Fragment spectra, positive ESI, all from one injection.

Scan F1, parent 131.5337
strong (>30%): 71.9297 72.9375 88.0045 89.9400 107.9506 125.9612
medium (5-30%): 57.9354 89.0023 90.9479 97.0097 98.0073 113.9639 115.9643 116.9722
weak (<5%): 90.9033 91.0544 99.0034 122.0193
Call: Reads as inorganic or metal-containing ion. Retention 4.6 min.

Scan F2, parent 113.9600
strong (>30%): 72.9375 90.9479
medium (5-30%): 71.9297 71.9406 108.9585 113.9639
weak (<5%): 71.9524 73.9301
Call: Reads as inorganic or metal-containing ion. Retention 4.6 min.

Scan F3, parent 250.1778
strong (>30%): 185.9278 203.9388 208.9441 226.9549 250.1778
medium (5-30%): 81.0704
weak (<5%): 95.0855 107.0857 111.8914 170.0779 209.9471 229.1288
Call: Reads as inorganic or metal-containing ion. Retention 4.6 min.

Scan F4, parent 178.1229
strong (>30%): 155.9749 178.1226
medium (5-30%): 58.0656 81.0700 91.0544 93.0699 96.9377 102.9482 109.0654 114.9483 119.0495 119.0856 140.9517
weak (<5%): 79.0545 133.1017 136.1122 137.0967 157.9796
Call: Ion formula C11H16NO+; adduct and structure open. A better scan would help confirm this. Retention 4.6 min.

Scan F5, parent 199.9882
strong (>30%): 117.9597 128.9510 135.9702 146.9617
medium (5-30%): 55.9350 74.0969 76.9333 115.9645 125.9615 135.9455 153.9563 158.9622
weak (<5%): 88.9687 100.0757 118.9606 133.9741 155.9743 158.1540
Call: Reads as inorganic or metal-containing ion. Retention 4.7 min.

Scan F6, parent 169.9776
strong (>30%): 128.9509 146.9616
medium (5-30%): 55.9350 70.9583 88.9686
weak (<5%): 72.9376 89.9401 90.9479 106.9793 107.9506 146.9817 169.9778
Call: Reads as inorganic or metal-containing ion. Retention 4.7 min.

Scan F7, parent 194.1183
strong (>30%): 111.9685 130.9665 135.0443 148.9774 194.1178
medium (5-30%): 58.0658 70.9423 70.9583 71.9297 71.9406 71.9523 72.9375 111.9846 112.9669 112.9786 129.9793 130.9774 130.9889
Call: Tentatively (4-carboxyphenyl)methyl-trimethylazanium, C[N+](C)(C)Cc1ccc(C(=O)O)cc1 (C11H16NO2, [M]+). Some main peaks are unassigned, so the spectrum may be mixed. Retention 4.7 min.

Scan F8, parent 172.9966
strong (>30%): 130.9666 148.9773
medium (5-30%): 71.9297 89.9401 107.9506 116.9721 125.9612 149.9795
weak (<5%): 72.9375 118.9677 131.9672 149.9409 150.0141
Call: Reads as inorganic or metal-containing ion. Retention 4.7 min.

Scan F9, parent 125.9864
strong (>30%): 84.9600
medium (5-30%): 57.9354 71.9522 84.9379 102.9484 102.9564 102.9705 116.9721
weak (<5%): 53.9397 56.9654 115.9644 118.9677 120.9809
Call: Reads as inorganic or metal-containing ion. Retention 4.7 min.

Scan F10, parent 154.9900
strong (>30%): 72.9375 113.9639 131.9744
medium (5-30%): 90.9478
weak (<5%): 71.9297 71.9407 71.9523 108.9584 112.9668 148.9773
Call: Reads as inorganic or metal-containing ion. Retention 4.8 min.

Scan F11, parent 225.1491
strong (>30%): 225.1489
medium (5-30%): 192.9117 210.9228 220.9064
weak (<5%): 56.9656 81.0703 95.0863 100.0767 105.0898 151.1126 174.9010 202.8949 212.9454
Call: Reads as inorganic or metal-containing ion. Retention 4.8 min.

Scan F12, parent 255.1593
strong (>30%): 195.1385 [C12H19O2+ (loss of C2H4O2)]
medium (5-30%): 57.0705 [C4H9+] 109.1015 [C8H13+] 137.0970 [C9H13O+] 139.0764 [C8H11O2+] 149.1333 [C11H17+] 151.1484 [C11H19+] 208.8853 214.8979 231.8997
weak (<5%): 54.0709 56.9189 93.0704 [C7H9+] 113.9641 128.8531 135.0805 [C9H11O+] 213.8897
Call: Likely formula C14H22O4 ([M+H]+, ion C14H23O4+). A better scan would help confirm this. Retention 4.8 min.
Candidates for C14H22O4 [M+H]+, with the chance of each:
CC(=O)OC1CC2(C)C(OC(C)=O)CC1C2(C)C: 16%
COC(=O)C1CCC2CC(C(=O)OC)CCC2C1: 9%
CC(=O)OC1CC2CC(OC(C)=O)C1(C)C2(C)C: 3%
other: 72%

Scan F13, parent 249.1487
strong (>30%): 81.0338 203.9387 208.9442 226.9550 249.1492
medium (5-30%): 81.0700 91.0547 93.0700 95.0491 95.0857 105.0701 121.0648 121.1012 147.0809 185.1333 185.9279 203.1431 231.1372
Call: Ion formula C15H21O3+; adduct and structure open. A better scan would help confirm this. Some main peaks are unassigned, so the spectrum may be mixed. Retention 4.8 min.

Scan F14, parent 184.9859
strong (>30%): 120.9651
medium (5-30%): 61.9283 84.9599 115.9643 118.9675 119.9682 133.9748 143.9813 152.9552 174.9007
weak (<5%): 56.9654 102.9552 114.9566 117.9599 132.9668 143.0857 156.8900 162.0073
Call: Reads as inorganic or metal-containing ion. Retention 4.8 min.

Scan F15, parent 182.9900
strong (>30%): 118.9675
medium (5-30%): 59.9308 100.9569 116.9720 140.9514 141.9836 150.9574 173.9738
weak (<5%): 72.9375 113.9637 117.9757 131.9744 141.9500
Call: Reads as inorganic or metal-containing ion. Retention 4.9 min.

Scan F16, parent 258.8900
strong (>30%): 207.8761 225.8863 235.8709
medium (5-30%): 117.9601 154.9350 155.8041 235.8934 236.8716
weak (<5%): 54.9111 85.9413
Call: Reads as inorganic or metal-containing ion. Retention 4.9 min.

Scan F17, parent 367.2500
strong (>30%): 308.2588 367.2465 [C21H35O5+ precursor]
medium (5-30%): 67.0548 [C5H7+] 69.0702 [C5H9+] 79.0547 [C6H7+] 81.0702 [C6H9+] 91.0547 [C7H7+] 93.0700 [C7H9+] 97.0650 [C6H9O+] 97.1013 [C7H13+] 105.0702 [C8H9+] 107.0857 [C8H11+] 119.0859 [C9H11+] 131.0854 [C10H11+] 149.0956 [C10H13O+] 275.2011 [C18H27O2+ (loss of C3H8O3)] 293.2103
weak (<5%): 349.2372 [C21H33O4+ (loss of H2O)]
Call: Ion formula probably C21H35O5+. Retention 4.9 min.

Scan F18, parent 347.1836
strong (>30%): 261.1462 [C14H22NaO3+ (loss of C4H6O2)] 347.1834 [C18H28NaO5+ precursor]
weak (<5%): 52.2789 56.6551 67.0547 79.3158 84.8063 92.7133
Call: Likely formula C18H28O5 ([M+Na]+, ion C18H28NaO5+). A better scan would help confirm this. Retention 4.9 min.

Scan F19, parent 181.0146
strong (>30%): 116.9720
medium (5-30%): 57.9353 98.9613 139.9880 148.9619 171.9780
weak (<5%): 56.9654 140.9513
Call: Reads as inorganic or metal-containing ion. Retention 4.9 min.

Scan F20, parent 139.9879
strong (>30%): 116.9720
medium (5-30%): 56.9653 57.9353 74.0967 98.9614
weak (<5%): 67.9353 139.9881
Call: Reads as inorganic or metal-containing ion. A better scan would help confirm this. Retention 4.9 min.

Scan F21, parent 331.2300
strong (>30%): 97.0650 [C6H9O+] 109.0649 [C7H9O+] 331.2271 [C21H31O3+ precursor]
medium (5-30%): 285.8533 308.8688
weak (<5%): 53.0474 80.0962 81.0702 83.0495 84.0966 123.0803 145.1014 161.9103 225.9284 295.2057 [C21H27O+ (loss of 2 H2O)] 313.2155
Call: Ion formula probably C21H31O3+. Retention 5.0 min.

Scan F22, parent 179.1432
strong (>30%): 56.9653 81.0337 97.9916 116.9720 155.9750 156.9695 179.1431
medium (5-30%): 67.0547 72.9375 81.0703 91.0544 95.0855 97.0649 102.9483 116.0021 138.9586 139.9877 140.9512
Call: Likely formula C12H18O ([M+H]+, ion C12H19O+). Some main peaks are unassigned, so the spectrum may be mixed. Retention 5.0 min.

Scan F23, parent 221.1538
strong (>30%): 93.0701 [C7H9+] 107.0856 [C8H11+] 156.9697 221.1540 [C14H21O2+ precursor]
medium (5-30%): 79.0545 [C6H7+] 81.0703 [C6H9+] 95.0493 [C6H7O+] 95.0856 [C7H11+] 105.0700 [C8H9+] 111.0441 [C6H7O2+] 113.9636 119.0857 [C9H11+] 133.1015 [C10H13+ (loss of C4H8O2)] 138.9590 161.1323 [C12H17+ (loss of C2H4O2)] 185.1326 [C14H17+ (loss of 2 H2O)] 203.1426 [C14H19O+ (loss of H2O)]
weak (<5%): 159.1171 [C12H15+ (loss of C2H6O2)]
Call: Ion formula C14H21O2+; adduct and structure open. Retention 5.0 min.

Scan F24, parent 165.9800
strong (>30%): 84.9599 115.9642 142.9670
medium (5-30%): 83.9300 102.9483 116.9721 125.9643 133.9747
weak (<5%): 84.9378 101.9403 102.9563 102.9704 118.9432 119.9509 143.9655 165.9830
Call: Reads as inorganic or metal-containing ion. Retention 5.0 min.

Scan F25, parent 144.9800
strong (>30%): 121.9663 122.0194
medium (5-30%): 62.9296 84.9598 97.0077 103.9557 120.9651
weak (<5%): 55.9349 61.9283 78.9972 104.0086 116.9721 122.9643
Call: Reads as inorganic or metal-containing ion. Retention 5.0 min.

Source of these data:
Species: Mus musculus
Mass spectrometer: Q Exactive
Preparation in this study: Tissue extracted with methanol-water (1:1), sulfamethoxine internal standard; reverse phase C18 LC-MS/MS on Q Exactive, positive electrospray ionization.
Material: adrenal gland
Method: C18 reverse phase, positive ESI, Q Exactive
Extract: methanol-water (1:1)
Sex: female
Project: ABX 3D Mouse Plates 17-21
Tags: Antibiotics, mouse models
Repository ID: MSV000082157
